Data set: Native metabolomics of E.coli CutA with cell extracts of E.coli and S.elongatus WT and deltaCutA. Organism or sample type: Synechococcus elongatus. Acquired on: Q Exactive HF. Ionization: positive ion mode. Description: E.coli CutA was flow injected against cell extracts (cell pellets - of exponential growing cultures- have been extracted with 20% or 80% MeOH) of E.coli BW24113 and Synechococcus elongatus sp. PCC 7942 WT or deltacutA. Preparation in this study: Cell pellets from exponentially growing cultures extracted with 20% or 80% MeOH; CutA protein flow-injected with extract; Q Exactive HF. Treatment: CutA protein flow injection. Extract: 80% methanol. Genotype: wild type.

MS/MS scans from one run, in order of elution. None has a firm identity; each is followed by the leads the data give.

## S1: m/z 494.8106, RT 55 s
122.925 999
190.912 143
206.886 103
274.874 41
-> Reads as inorganic or metal-containing ion.

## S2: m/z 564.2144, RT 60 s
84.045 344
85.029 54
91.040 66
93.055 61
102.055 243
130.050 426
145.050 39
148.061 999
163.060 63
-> By mass alone: 130.050 C5H8NO3+, 102.055 C4H8NO2+, 93.055 C3H9O3+, 91.040 C3H7O3+, 85.029 C4H5O2+, 84.045 C4H6NO+. Possible markers: 84.045 (glutamate or glutamine fragment). Formula: undetermined. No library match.

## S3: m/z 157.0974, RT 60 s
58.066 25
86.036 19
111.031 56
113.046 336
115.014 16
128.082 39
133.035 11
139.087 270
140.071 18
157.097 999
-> Tentative composition C7H13N2O2+.

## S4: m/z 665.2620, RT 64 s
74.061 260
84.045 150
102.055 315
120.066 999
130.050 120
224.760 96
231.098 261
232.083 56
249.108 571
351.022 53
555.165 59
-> By mass alone: 130.050 C5H8NO3+, 120.066 C4H10NO3+, 102.055 C4H8NO2+, 84.045 C4H6NO+, 74.061 C3H8NO+. Possible markers: 84.045 (glutamate or glutamine fragment). Formula: undetermined. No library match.

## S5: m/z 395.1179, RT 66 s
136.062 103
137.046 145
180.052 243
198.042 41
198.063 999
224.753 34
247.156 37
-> The ion at 198.063 would be the monomer if this is a proton-bound dimer. By mass alone: 137.046 C5H5N4O+, 136.062 C5H6N5+. Formula: undetermined. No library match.

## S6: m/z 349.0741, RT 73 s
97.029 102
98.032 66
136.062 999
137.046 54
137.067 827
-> By mass alone: 136.062 C5H6N5+, 97.029 C5H5O2+. Possible markers: 136.062 (protonated adenine). Formula: undetermined. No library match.

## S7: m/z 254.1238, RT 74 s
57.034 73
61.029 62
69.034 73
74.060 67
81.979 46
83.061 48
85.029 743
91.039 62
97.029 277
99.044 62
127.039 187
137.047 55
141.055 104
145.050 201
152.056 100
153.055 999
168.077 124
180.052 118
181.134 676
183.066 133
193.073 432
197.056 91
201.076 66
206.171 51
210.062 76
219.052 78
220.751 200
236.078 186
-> C9H20NO7+; most likely C9H16O7 as [M+NH4]+. No structure assigned. A better scan would help confirm this.
Candidates for C9H16O7 [M+NH4]+, with the chance of each: CC(=O)COC1OC(CO)C(O)C(O)C1O (13%); 2-(hydroxymethyl)-6-(oxiran-2-ylmethoxy)oxane-3,4,5-triol, OCC1OC(OCC2CO2)C(O)C(O)C1O (7%); COC1COC2C(O1)OC(CO)C(O)C2O (3%); something else (77%)
Peaks: 210.062 = C6H12NO7+; 201.076 = C9H13O5+; 183.066 = C9H11O4+; 180.052 = C5H10NO6+; 153.055 = C8H9O3+; 152.056 = C4H10NO5+; 145.050 = C6H9O4+; 141.055 = C7H9O3+; 127.039 = C6H7O3+; 99.044 = C5H7O2+; 97.029 = C5H5O2+; 91.039 = C3H7O3+; 85.029 = C4H5O2+; 69.034 = C4H5O+; 61.029 = C2H5O2+; 57.034 = C3H5O+

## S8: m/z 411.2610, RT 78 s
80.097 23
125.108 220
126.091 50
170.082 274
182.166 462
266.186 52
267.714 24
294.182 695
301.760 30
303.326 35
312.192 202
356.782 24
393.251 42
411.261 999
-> Tentative composition C20H35N4O5+.
Peaks: 411.261 = C20H35N4O5+ precursor; 393.251 = C20H33N4O4+; 312.192 = C15H26N3O4+; 294.182 = C15H24N3O3+; 182.166 = C10H20N3+; 170.082 = C8H12NO3+; 126.091 = C7H12NO+; 125.108 = C7H13N2+

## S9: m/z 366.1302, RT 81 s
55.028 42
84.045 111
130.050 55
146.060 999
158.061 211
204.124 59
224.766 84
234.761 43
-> Candidate ion formulas, none certain: C16H20N3O7+, score 0.87. Top candidate: [M+H]+ of C16H19N3O7. Assuming C16H20N3O7+: peaks explained: 158.061 C10H8NO+, 146.060 C9H8NO+, 130.050 C5H8NO3+, 84.045 C4H6NO+, 55.028 C2H3N2+. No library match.

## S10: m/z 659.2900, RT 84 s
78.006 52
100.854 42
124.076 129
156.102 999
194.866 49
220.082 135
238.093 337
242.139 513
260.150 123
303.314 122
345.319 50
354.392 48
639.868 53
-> By mass alone: 156.102 C8H14NO2+, 124.076 C7H10NO+. Formula: undetermined. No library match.

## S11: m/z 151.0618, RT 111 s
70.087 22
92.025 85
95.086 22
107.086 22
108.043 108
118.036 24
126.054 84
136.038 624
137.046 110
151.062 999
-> C6H7N4O+; most likely C6H6N4O as [M+H]+. No structure assigned.
Peaks: 151.062 = C6H7N4O+ precursor; 137.046 = C5H5N4O+; 136.038 = C5H4N4O+•; 126.054 = C4H6N4O+•; 108.043 = C4H4N4+•; 92.025 = C4H2N3+

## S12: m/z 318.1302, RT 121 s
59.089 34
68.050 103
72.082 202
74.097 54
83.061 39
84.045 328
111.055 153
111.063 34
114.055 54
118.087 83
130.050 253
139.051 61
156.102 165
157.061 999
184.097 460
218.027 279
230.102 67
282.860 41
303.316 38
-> Tentative composition C12H20N3O7+.
Peaks: 184.097 = C9H14NO3+; 157.061 = C6H9N2O3+; 139.051 = C6H7N2O2+; 130.050 = C5H8NO3+; 118.087 = C5H12NO2+; 114.055 = C5H8NO2+; 111.055 = C5H7N2O+; 84.045 = C4H6NO+; 74.097 = C4H12N+; 72.082 = C4H10N+; 68.050 = C4H6N+

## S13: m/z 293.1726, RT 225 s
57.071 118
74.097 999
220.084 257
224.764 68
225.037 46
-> By mass alone: 74.097 C4H12N+, 57.071 C4H9+. Formula: undetermined. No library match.

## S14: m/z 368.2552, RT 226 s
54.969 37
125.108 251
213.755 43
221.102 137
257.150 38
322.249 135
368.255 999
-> Tentative composition C19H34N3O4+.
Peaks: 368.255 = C19H34N3O4+ precursor; 322.249 = C18H32N3O2+; 257.150 = C12H21N2O4+; 125.108 = C7H13N2+

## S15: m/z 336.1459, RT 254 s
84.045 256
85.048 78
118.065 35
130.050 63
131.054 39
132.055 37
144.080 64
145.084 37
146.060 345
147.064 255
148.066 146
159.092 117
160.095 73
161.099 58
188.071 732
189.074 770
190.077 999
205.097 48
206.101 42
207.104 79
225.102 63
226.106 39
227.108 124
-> By mass alone: 159.092 C10H11N2+, 146.060 C9H8NO+, 84.045 C4H6NO+. Possible markers: 84.045 (glutamate or glutamine fragment). Formula: undetermined. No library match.

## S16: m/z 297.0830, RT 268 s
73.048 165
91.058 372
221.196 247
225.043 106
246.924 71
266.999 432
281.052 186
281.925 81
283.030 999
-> Likely iron adduct ion: FeC10H25O4S+.

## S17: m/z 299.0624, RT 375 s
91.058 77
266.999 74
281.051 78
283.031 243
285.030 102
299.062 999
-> Reads as metal adduct ion.

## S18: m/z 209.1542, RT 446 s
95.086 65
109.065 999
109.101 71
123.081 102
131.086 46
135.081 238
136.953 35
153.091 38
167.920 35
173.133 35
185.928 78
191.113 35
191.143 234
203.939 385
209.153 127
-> C13H21O2+; most likely C13H20O2 as [M+H]+. No structure assigned.
Peaks: 209.153 = C13H21O2+ precursor; 135.081 = C9H11O+; 131.086 = C10H11+; 123.081 = C8H11O+; 109.101 = C8H13+; 109.065 = C7H9O+; 95.086 = C7H11+

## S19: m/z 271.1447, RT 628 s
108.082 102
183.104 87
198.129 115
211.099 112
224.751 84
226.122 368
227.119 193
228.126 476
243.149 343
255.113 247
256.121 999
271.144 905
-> C16H19N2O2+; most likely C16H18N2O2 as [M+H]+. No structure assigned.
